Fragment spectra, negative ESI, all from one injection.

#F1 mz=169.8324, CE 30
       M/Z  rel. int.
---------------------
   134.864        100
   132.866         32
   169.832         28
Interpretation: Likely inorganic or metal-containing ion. This scan alone may not settle the call. Eluted at 48 s.

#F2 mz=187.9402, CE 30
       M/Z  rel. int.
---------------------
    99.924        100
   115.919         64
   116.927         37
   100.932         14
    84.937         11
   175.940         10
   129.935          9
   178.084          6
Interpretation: Likely inorganic or metal-containing ion. Eluted at 50 s.

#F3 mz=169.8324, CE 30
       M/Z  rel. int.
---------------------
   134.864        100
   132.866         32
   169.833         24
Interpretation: Likely inorganic or metal-containing ion. This scan alone may not settle the call. Eluted at 52 s.

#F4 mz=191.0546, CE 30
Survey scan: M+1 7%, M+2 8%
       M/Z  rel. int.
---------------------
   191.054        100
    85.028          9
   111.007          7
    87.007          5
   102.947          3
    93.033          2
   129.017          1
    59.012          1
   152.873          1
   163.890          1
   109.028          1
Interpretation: [M-H]- of C7H12O6, probably Quinic acid, O=C(O)C1(O)CC(O)C(O)C(O)C1. Class: Organooxygen compounds. This scan alone may not settle the call. Eluted at 53 s.
Assigned peaks: 191.054 C7H11O6- (precursor); 129.017 C5H5O4- loss of C2H6O2; 111.007 C5H3O3- loss of C2H8O3; 109.028 C6H5O2- loss of CH6O4; 93.033 C6H5O- loss of CH6O5; 87.007 C3H3O3-; 85.028 C4H5O2-
Candidates for C7H12O6 [M-H]-, with the chance of each: Quinic acid, O=C(O)C1(O)CC(O)C(O)C(O)C1 0.72; not listed 0.28

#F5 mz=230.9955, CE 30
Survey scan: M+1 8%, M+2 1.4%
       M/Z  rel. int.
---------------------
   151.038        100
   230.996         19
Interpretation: Best ion formula, uncertain: C8H7O6S-. Eluted at 54 s.
Assigned peaks: 230.996 C8H7O6S- (precursor); 151.038 C8H7O3- loss of SO3
Candidates for C8H8O6S [M-H]-, with the chance of each: 2,4-Dihydroxyacetophenone 5-sulfate, CC(=O)c1ccc(O)cc1OS(=O)(=O)O 0.11; not listed 0.89

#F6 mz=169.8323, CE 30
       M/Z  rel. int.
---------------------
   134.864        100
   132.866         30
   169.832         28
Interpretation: Likely inorganic or metal-containing ion. This scan alone may not settle the call. Eluted at 55 s.

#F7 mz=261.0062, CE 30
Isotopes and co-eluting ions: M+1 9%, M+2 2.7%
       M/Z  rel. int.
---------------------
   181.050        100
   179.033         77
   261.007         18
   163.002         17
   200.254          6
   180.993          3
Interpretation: C9H9O7S-; most likely C9H10O7S as [M-H]-. No structure assigned. Eluted at 56 s.

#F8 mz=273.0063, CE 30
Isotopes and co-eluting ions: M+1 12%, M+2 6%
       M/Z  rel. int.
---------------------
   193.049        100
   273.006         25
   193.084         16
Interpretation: C10H9O7S-; most likely C10H10O7S as [M-H]-. No structure assigned. Eluted at 56 s.
Assigned peaks: 273.006 C10H9O7S- (precursor); 193.049 C10H9O4- loss of SO3

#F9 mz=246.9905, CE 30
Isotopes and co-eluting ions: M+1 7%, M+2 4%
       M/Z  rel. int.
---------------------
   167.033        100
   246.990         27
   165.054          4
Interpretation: C8H7O7S-; most likely C8H8O7S as [M-H]-. No structure assigned. Eluted at 56 s.
Assigned peaks: 246.990 C8H7O7S- (precursor); 167.033 C8H7O4- loss of SO3
Candidates for C8H8O7S [M-H]-, with the chance of each: 2,4-dihydroxyacetophenone-5-O-sulfate, CC(=O)c1cc(OS(=O)(=O)O)c(O)cc1O 0.13; 4-methoxy-3-(sulfooxy)benzoic acid, COc1ccc(C(=O)O)cc1OS(=O)(=O)O 0.04; not listed 0.83

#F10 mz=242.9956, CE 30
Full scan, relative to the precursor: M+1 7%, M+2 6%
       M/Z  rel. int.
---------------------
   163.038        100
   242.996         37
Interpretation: C9H7O6S-; most likely C9H8O6S as [M-H]-. No structure assigned. Eluted at 57 s.
Assigned peaks: 242.996 C9H7O6S- (precursor); 163.038 C9H7O3- loss of SO3

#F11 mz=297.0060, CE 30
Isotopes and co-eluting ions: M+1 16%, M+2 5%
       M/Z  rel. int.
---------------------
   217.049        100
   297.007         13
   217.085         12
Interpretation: C12H9O7S-; most likely C12H10O7S as [M-H]-. No structure assigned. Eluted at 57 s.
Assigned peaks: 297.007 C12H9O7S- (precursor); 217.049 C12H9O4- loss of SO3

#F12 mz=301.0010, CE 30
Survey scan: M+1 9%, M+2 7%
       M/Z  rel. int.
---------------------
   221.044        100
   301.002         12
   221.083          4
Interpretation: Best ion formula, uncertain: C11H9O8S-. Eluted at 58 s.
Assigned peaks: 301.002 C11H9O8S- (precursor); 221.044 C11H9O5- loss of SO3

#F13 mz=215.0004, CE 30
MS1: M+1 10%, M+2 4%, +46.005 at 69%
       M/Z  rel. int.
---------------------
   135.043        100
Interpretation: Best ion formula, uncertain: C8H7O5S-. Eluted at 58 s.
Assigned peaks: 135.043 C8H7O2- loss of SO3
Candidates for C8H8O5S [M-H]-, with the chance of each: 4-acetylphenyl hydrogen sulfate, CC(=O)c1ccc(OS(=O)(=O)O)cc1 0.12; 3-acetylphenol sulfate, CC(=O)c1cccc(OS(=O)(=O)O)c1 0.03; 3-formyl-4-hydroxy-5-methylbenzenesulfonic acid, Cc1cc(S(=O)(=O)O)cc(C=O)c1O 0.03; not listed 0.82

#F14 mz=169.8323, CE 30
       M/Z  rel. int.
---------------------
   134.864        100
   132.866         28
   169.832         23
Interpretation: Likely inorganic or metal-containing ion. Eluted at 58 s.

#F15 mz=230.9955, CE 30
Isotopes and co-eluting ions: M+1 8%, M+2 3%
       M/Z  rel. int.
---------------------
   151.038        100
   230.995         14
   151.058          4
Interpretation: Best ion formula, uncertain: C8H7O6S-. Eluted at 59 s.
Assigned peaks: 230.995 C8H7O6S- (precursor); 151.038 C8H7O3- loss of SO3

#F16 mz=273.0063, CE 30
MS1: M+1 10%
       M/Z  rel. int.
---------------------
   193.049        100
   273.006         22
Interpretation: C10H9O7S-; most likely C10H10O7S as [M-H]-. No structure assigned. Eluted at 59 s.
Assigned peaks: 273.006 C10H9O7S- (precursor); 193.049 C10H9O4- loss of SO3

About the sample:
Species: Homo sapiens
Acquired on: Thermo Q Exactive Plus Orbitrap
Study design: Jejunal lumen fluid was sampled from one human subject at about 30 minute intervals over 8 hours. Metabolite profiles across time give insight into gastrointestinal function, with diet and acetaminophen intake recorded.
Method: HILIC, negative mode
Material: jejunum lumen supernatant
Time: time point 14
Run details: factor: Time point 14
Project: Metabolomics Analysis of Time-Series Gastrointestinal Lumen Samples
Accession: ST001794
